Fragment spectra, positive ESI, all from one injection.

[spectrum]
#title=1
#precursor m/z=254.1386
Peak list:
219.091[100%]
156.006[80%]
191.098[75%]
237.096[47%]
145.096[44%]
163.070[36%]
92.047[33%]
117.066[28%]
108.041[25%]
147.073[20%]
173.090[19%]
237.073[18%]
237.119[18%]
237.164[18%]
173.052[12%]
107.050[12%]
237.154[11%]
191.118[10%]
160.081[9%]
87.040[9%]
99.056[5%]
Low-mass fragments fit 117.066 C4H9N2O2+, 107.050 C7H7O+. It comes off at 0.3 min.

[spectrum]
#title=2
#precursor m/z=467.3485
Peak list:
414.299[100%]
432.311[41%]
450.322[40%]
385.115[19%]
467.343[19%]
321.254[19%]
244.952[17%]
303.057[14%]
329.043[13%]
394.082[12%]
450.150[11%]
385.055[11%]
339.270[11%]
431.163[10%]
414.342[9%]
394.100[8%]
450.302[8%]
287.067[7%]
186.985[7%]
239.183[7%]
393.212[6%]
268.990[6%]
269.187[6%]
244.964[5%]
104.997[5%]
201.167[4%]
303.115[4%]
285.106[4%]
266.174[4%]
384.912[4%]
Losses from the precursor: NH3 to 450.322, H2O + NH3 to 432.311. The ion is C26H47N2O5+. It comes off at 0.4 min.

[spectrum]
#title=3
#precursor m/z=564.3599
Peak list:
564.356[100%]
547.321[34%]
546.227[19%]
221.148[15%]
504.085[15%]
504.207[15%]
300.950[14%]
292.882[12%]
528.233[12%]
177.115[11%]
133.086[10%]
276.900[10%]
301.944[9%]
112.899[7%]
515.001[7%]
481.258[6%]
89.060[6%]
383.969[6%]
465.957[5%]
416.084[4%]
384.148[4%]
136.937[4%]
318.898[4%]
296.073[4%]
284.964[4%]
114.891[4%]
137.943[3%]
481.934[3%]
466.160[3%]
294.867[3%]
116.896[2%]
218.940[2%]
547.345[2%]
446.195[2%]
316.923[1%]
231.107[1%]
The ion is C24H54NO13+. A better scan would help confirm this. It comes off at 0.4 min.

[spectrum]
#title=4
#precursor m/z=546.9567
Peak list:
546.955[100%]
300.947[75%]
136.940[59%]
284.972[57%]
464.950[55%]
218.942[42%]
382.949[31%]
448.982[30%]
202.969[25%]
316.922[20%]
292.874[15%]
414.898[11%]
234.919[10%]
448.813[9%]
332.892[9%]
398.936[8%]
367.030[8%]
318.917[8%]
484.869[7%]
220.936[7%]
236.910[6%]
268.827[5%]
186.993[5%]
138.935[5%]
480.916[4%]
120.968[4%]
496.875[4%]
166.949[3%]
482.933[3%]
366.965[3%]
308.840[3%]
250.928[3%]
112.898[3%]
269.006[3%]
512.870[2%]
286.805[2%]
Reads as inorganic or metal-containing ion. It comes off at 0.4 min.

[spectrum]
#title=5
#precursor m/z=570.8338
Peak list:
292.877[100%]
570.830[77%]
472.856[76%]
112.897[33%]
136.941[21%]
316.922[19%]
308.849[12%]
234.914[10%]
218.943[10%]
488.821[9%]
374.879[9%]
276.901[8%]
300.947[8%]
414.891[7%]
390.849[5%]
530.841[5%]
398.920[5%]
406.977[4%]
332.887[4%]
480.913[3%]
Reads as inorganic or metal-containing ion. It comes off at 0.4 min.

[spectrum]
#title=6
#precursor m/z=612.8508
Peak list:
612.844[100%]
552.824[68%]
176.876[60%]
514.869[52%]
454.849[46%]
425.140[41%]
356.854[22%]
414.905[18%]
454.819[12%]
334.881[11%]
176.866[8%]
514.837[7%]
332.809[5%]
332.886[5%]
Reads as inorganic or metal-containing ion. It comes off at 0.5 min.

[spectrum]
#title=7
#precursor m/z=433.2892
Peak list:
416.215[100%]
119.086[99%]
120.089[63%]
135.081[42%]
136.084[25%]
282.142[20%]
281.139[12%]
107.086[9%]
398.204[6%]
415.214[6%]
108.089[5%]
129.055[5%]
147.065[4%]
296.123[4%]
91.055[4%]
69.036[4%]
Low-mass fragments fit 135.081 C9H11O+, 119.086 C9H11+, 107.086 C8H11+. It comes off at 0.6 min.

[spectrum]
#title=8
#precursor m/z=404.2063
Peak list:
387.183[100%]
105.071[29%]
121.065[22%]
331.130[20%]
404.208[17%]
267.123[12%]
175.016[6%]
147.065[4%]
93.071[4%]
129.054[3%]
Ion formula probably C22H30NO6+. It comes off at 0.6 min.

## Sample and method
Method: positive mode
Run type: pooled QC
Project: Metabolomics Workbench ST000674 - GNPS - Bmal1-ethanol based diet and liver injury
